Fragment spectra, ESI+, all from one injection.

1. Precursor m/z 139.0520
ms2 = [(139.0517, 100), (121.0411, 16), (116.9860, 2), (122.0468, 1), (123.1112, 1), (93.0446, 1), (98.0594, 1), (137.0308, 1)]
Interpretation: C6H7N2O2+; most likely C6H6N2O2 as [M+H]+. No structure assigned. A better scan would help confirm this. Elutes at 29 s.
Possible structures for C6H6N2O2 [M+H]+ (probability): 0.44 Urocanic acid, O=C(O)C=Cc1cnc[nH]1; 0.05 2-aminonicotinic acid, Nc1ncccc1C(=O)O; 0.03 4-aminonicotinic acid, Nc1ccncc1C(=O)O; 0.48 something else
Peaks: m/z 93.0446 C5H5N2+ (CH2O2 lost); m/z 121.0411 C6H5N2O+ (H2O lost); m/z 139.0517 precursor

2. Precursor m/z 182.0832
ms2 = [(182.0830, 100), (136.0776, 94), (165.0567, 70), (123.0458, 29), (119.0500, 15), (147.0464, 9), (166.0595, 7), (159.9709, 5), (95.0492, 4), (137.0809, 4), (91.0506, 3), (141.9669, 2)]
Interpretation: [M+H]+ of C9H11NO3, probably Tyrosine, NC(Cc1ccc(O)cc1)C(=O)O. Elutes at 24 s.
Possible structures for C9H11NO3 [M+H]+ (probability): 0.90 Tyrosine, NC(Cc1ccc(O)cc1)C(=O)O; 0.10 something else
Peaks: m/z 95.0492 C6H7O+ (*c1ccc(O)cc1); m/z 119.0500 C8H7O+ (CH5NO2 lost); m/z 123.0458 C7H7O2+ (C2H5NO lost); m/z 136.0776 C8H10NO+ tyrosine immonium; m/z 147.0464 C9H7O2+ (H2O + NH3 lost); m/z 165.0567 C9H9O3+ (NH3 lost); m/z 182.0830 precursor

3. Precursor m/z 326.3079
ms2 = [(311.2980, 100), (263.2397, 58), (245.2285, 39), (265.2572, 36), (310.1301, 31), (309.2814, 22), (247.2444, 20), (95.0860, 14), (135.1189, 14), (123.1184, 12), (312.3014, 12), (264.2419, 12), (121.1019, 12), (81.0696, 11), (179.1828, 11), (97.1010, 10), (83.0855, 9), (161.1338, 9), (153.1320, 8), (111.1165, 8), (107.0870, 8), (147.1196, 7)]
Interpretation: The ion is C20H40NO2+. Elutes at 28 s.
Peaks: m/z 81.0696 C6H9+; m/z 83.0855 C6H11+; m/z 95.0860 C7H11+; m/z 97.1010 C7H13+; m/z 107.0870 C8H11+; m/z 111.1165 C8H15+; m/z 121.1019 C9H13+; m/z 123.1184 C9H15+; m/z 135.1189 C10H15+; m/z 147.1196 C11H15+; m/z 161.1338 C12H17+; m/z 179.1828 C13H23+; m/z 245.2285 C18H29+ (C2H11NO2 lost); m/z 247.2444 C18H31+ (C2H9NO2 lost); m/z 263.2397 C18H31O+ (C2H9NO lost); m/z 265.2572 C18H33O+ (C2H7NO lost); m/z 309.2814 C20H37O2+ (NH3 lost)

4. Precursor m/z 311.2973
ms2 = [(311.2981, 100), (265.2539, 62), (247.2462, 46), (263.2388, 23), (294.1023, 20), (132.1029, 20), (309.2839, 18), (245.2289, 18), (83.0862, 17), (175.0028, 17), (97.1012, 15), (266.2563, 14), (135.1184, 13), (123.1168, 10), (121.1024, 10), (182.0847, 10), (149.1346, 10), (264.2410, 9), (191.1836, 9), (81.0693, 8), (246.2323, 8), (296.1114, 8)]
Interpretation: C20H39O2+; most likely C20H38O2 as [M+H]+. No structure assigned. A better scan would help confirm this. Elutes at 28 s.
Peaks: m/z 81.0693 C6H9+; m/z 83.0862 C6H11+; m/z 97.1012 C7H13+; m/z 121.1024 C9H13+; m/z 123.1168 C9H15+; m/z 135.1184 C10H15+; m/z 149.1346 C11H17+; m/z 245.2289 C18H29+ (C2H10O2 lost); m/z 247.2462 C18H31+ (C2H8O2 lost); m/z 263.2388 C18H31O+ (C2H8O lost); m/z 265.2539 C18H33O+ (C2H6O lost); m/z 311.2981 precursor

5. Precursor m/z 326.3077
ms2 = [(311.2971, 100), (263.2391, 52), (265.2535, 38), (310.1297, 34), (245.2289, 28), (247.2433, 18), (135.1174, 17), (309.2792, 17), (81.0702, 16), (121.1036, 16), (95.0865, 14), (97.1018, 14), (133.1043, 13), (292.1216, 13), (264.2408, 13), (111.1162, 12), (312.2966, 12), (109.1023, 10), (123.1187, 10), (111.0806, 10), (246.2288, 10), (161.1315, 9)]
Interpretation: The ion is C20H40NO2+. Elutes at 25 s.
Peaks: m/z 81.0702 C6H9+; m/z 95.0865 C7H11+; m/z 97.1018 C7H13+; m/z 109.1023 C8H13+; m/z 111.0806 C7H11O+; m/z 111.1162 C8H15+; m/z 121.1036 C9H13+; m/z 123.1187 C9H15+; m/z 135.1174 C10H15+; m/z 245.2289 C18H29+ (C2H11NO2 lost); m/z 247.2433 C18H31+ (C2H9NO2 lost); m/z 263.2391 C18H31O+ (C2H9NO lost); m/z 265.2535 C18H33O+ (C2H7NO lost); m/z 309.2792 C20H37O2+ (NH3 lost)

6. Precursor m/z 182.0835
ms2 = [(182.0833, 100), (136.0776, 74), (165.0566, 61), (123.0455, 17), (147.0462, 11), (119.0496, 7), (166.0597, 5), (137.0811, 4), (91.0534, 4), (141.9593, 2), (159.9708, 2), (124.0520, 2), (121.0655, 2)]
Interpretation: [M+H]+ of C9H11NO3, probably Tyrosine, NC(Cc1ccc(O)cc1)C(=O)O. Elutes at 26 s.
Possible structures for C9H11NO3 [M+H]+ (probability): 0.89 Tyrosine, NC(Cc1ccc(O)cc1)C(=O)O; 0.11 something else
Peaks: m/z 91.0534 C7H7+ benzyl/tropylium; m/z 119.0496 C8H7O+ (CH5NO2 lost); m/z 123.0455 C7H7O2+ (C2H5NO lost); m/z 136.0776 C8H10NO+ tyrosine immonium; m/z 147.0462 C9H7O2+ (H2O + NH3 lost); m/z 165.0566 C9H9O3+ (NH3 lost); m/z 182.0833 precursor

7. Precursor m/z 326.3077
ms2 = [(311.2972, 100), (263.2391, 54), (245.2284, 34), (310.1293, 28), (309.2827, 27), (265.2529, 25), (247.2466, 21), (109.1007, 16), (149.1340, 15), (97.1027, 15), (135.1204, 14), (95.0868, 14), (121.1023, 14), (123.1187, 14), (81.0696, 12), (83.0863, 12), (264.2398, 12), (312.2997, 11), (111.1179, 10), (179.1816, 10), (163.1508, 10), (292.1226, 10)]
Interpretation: The ion is C20H40NO2+. Elutes at 27 s.
Peaks: m/z 81.0696 C6H9+; m/z 83.0863 C6H11+; m/z 95.0868 C7H11+; m/z 97.1027 C7H13+; m/z 109.1007 C8H13+; m/z 111.1179 C8H15+; m/z 121.1023 C9H13+; m/z 123.1187 C9H15+; m/z 149.1340 C11H17+; m/z 163.1508 C12H19+; m/z 179.1816 C13H23+; m/z 245.2284 C18H29+ (C2H11NO2 lost); m/z 247.2466 C18H31+ (C2H9NO2 lost); m/z 263.2391 C18H31O+ (C2H9NO lost); m/z 265.2529 C18H33O+ (C2H7NO lost); m/z 309.2827 C20H37O2+ (NH3 lost)

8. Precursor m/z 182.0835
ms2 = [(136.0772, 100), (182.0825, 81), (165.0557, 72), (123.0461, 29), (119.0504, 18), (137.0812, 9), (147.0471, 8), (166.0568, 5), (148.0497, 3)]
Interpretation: [M+H]+ of C9H11NO3, probably Tyrosine, NC(Cc1ccc(O)cc1)C(=O)O. Likely class: Carboxylic acids and derivatives. Elutes at 22 s.
Possible structures for C9H11NO3 [M+H]+ (probability): 0.90 Tyrosine, NC(Cc1ccc(O)cc1)C(=O)O; 0.10 something else
Peaks: m/z 119.0504 C8H7O+ (CH5NO2 lost); m/z 123.0461 C7H7O2+ (C2H5NO lost); m/z 136.0772 C8H10NO+ tyrosine immonium; m/z 165.0557 C9H9O3+ (NH3 lost); m/z 182.0825 precursor

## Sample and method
Organism: Mus musculus
Mass spectrometer: maXis
Preparation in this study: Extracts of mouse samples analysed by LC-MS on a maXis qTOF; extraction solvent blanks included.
Run details: model: MUP-uPA; genotype: Cd8a knockout
Dataset: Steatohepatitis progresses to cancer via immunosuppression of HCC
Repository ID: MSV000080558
